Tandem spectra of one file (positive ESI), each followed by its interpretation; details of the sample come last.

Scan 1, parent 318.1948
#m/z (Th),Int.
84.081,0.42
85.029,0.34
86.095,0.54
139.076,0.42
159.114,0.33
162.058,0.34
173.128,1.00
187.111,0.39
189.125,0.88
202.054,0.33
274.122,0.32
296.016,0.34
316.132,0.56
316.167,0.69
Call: By mass alone: 173.128 C8H17N2O2+, 85.029 C4H5O2+, 84.081 C5H10N+. Possible markers: 84.081 (lysine or pipecolate immonium). No formula scored well. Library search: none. Observed at 107 s.

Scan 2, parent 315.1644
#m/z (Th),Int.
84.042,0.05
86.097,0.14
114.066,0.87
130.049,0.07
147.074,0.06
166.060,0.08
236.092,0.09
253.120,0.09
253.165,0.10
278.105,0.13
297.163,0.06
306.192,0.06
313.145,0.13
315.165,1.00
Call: By mass alone: 130.049 C5H8NO3+, 114.066 C4H8N3O+, 86.097 C5H12N+. Possible markers: 86.097 (leucine or isoleucine immonium). No formula scored well. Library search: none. Observed at 110 s.

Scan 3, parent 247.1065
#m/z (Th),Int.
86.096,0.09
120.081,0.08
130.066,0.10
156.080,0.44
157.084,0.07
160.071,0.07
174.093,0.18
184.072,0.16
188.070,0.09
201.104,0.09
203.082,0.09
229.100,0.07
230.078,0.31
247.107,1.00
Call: By mass alone: 156.080 C11H10N+, 86.096 C5H12N+. No formula scored well. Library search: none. Observed at 91 s.

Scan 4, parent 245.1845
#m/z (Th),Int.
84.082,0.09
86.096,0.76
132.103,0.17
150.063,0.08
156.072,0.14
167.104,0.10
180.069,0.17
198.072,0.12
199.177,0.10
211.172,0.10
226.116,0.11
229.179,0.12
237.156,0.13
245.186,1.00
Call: Ion formula C12H25N2O3+; adduct and structure open. This scan alone may not settle the call. Observed at 106 s.

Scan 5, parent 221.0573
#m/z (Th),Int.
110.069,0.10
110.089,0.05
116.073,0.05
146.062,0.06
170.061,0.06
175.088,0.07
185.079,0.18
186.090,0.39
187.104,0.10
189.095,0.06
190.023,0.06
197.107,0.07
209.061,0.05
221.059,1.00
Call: Ion formula C10H10ClN4+; adduct and structure open. This scan alone may not settle the call. Observed at 81 s.

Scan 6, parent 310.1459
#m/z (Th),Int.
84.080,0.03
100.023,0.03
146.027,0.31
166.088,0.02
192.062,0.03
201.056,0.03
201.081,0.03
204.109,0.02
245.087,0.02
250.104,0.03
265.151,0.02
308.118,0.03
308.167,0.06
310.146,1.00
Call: Tentative formulas, best first: C16H24NO3S+ (score 0.56, explains 49%). If right, neutral C16H23NO3S, [M+H]+. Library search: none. Observed at 100 s.

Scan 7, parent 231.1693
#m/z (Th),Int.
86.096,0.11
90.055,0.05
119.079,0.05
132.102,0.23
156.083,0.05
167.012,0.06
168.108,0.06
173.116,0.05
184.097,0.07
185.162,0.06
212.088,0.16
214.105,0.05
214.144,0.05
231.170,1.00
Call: Assigned ions: 173.116 C9H17O3+, 132.102 C6H14NO2+, 90.055 C3H8NO2+, 86.096 C5H12N+. Best ion formula, uncertain: C11H23N2O3+. Observed at 85 s.

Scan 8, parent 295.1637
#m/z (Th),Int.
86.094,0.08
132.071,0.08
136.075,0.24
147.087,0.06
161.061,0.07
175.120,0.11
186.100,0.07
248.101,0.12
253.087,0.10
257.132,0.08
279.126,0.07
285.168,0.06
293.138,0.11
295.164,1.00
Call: Ion formula C15H23N2O4+; adduct and structure open. This scan alone may not settle the call. Observed at 98 s.

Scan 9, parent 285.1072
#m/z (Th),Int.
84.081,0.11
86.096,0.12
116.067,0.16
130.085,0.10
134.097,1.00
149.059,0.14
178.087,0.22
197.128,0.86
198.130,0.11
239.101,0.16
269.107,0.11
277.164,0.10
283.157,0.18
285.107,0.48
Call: Neutral losses: CH2O2 to 239.101. By mass alone: 86.096 C5H12N+, 84.081 C5H10N+. No formula scored well. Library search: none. Observed at 98 s.

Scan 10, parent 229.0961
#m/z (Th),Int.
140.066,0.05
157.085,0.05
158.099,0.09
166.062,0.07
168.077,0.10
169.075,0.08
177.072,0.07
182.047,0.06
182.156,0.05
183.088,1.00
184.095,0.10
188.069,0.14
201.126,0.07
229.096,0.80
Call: Best ion formula, uncertain: C13H13N2O2+. This scan alone may not settle the call. Observed at 110 s.

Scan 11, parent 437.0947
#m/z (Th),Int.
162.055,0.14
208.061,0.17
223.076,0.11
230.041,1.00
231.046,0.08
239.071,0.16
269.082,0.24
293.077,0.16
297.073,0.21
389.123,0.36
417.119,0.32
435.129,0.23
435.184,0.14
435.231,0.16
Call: Best ion formula, uncertain: C20H18N2NaO8+. This scan alone may not settle the call. (p = 0.77). Observed at 98 s.

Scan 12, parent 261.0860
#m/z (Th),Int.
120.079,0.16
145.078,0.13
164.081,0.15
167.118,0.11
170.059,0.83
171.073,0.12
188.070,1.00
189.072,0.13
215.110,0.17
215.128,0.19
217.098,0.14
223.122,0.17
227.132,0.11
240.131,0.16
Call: Fragments: 188.070 C11H10NO2+, 170.059 C11H8NO+. C13H13N2O4+; most likely C13H12N2O4 as [M+H]+. No structure assigned. Observed at 102 s.

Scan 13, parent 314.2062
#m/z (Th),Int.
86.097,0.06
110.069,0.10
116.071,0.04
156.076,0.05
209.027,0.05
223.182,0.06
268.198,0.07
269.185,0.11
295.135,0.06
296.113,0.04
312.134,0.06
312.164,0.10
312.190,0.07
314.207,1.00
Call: Neutral losses: CH3NO to 269.185. Best ion formula, uncertain: C15H28N3O4+. This spectrum alone may not be enough to confirm it. Observed at 82 s.

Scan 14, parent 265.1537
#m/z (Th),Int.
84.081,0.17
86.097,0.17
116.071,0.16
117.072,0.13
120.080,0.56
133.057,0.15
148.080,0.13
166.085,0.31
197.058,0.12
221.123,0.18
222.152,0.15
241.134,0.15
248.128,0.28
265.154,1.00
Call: Peaks explained: 166.085 C9H12NO2+, 120.080 C8H10N+. C14H21N2O3+; most likely C14H20N2O3 as [M+H]+. No structure assigned. Observed at 102 s.

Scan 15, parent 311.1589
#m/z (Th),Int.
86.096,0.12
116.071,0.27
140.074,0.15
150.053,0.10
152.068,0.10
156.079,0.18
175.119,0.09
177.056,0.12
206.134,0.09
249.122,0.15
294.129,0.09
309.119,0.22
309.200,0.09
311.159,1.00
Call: By mass alone: 116.071 C5H10NO2+, 86.096 C5H12N+. Possible markers: 86.096 (leucine or isoleucine immonium). No formula scored well. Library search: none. Observed at 82 s.

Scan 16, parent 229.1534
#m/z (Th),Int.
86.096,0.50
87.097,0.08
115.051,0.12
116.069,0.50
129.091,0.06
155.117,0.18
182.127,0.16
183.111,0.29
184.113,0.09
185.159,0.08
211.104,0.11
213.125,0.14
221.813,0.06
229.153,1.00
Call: Neutral losses: C2H6O to 183.111. Main product ions: 183.111 C9H15N2O2+, 86.096 C5H12N+. C11H21N2O3+; most likely C11H20N2O3 as [M+H]+. No structure assigned. Observed at 81 s.

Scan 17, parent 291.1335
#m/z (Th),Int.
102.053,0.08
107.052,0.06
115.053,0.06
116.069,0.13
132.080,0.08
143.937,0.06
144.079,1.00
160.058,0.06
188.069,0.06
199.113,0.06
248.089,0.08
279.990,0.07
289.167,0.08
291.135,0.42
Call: Fragments: 188.069 C11H10NO2+, 132.080 C9H10N+, 115.053 C9H7+. Best ion formula, uncertain: C15H19N2O4+. Observed at 104 s.

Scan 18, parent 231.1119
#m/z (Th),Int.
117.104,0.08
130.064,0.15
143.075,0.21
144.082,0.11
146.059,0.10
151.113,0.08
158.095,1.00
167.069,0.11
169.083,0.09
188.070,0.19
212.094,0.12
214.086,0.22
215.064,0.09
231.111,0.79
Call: C13H15N2O2+; most likely C13H14N2O2 as [M+H]+. No structure assigned. Observed at 104 s.

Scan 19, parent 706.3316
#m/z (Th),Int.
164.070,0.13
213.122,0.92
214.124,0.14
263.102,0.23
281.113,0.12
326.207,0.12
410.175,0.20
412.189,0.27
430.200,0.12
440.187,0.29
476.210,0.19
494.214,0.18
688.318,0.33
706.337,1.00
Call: Neutral losses: H2O to 688.318. Tentative formulas, best first: C39H46F2N3O7+ (score 0.22, explains 100%). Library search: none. Observed at 91 s.

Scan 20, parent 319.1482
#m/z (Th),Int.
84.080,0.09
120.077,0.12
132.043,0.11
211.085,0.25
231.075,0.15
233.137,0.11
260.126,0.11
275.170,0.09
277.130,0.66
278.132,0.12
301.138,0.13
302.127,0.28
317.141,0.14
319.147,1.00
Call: Neutral losses: H2O to 301.138. By mass alone: 84.080 C5H10N+. No formula scored well. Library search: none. Observed at 92 s.

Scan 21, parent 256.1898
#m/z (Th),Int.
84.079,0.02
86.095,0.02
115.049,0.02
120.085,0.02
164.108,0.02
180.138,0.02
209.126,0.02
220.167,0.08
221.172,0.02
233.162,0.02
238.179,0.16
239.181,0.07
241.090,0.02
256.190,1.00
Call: Neutral losses: H2O to 238.179. Main product ions: 238.179 C14H24NO2+, 180.138 C11H18NO+. Best ion formula, uncertain: C14H26NO3+. Observed at 104 s.

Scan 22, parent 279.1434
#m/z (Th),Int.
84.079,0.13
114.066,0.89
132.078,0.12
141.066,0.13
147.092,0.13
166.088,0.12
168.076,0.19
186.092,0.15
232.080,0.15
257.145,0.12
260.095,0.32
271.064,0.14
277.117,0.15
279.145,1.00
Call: By mass alone: 168.076 C7H10N3O2+, 147.092 C9H11N2+. No formula scored well. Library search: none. Observed at 92 s.

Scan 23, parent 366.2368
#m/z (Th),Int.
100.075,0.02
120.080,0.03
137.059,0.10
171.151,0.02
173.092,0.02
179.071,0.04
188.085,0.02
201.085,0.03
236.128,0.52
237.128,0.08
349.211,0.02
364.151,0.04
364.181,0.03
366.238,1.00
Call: Best ion formula, uncertain: C19H32N3O4+. This scan alone may not settle the call. Observed at 95 s.

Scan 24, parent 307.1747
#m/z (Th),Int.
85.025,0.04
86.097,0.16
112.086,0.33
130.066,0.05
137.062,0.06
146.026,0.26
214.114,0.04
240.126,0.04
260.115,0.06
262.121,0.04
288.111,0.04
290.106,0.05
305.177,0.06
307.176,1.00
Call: By mass alone: 112.086 C5H10N3+, 86.097 C5H12N+. Possible markers: 86.097 (leucine or isoleucine immonium). No formula scored well. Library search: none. Observed at 103 s.

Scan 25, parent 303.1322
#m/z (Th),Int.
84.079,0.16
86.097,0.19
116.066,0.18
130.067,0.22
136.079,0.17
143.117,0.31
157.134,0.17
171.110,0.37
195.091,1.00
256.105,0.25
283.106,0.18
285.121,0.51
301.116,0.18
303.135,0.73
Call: Neutral losses: H2O to 285.121. By mass alone: 143.117 C7H15N2O+. No formula scored well. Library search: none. Observed at 107 s.

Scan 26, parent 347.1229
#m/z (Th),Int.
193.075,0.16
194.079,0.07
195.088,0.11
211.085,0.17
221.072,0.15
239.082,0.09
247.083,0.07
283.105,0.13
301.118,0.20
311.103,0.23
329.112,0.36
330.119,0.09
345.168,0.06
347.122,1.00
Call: Neutral losses: H2O to 329.112, CH2O2 to 301.118. Assigned ions: 329.112 C17H17N2O5+, 301.118 C16H17N2O4+. C17H19N2O6+; most likely C17H18N2O6 as [M+H]+. No structure assigned. (p = 0.85). Observed at 108 s.
Chance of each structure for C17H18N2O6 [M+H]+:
- O=C(O)c1cc2c([nH]c3ccccc32)c(C(O)CC(O)C(O)CO)n1 (in silico): 0.18
- other: 0.82

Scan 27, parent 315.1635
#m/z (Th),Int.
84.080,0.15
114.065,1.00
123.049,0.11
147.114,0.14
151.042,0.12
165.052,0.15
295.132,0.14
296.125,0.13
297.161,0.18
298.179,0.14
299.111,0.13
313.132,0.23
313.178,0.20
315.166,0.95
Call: By mass alone: 84.080 C5H10N+. Possible markers: 84.080 (lysine or pipecolate immonium). No formula scored well. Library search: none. Observed at 89 s.

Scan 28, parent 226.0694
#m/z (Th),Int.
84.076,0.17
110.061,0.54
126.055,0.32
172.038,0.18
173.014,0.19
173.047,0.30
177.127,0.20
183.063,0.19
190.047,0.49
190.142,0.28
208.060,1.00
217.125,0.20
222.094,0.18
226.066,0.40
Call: Neutral losses: HNCO to 183.063, 3 H2O to 172.038. Best ion formula, uncertain: C10H12NO5+. This scan alone may not settle the call. Observed at 102 s.

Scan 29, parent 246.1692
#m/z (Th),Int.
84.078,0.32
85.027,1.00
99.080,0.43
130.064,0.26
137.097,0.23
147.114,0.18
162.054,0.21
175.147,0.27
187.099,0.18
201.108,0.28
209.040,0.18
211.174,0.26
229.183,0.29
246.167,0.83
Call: By mass alone: 99.080 C6H11O+, 85.027 C4H5O2+. No formula scored well. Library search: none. Observed at 99 s.

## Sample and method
Organism: Mus musculus
MS platform: maXis
Study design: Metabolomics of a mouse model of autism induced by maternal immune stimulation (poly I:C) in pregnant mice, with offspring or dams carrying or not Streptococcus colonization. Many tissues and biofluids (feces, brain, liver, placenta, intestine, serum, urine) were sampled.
Treatment: saline, Streptococcus
Material: feces
Data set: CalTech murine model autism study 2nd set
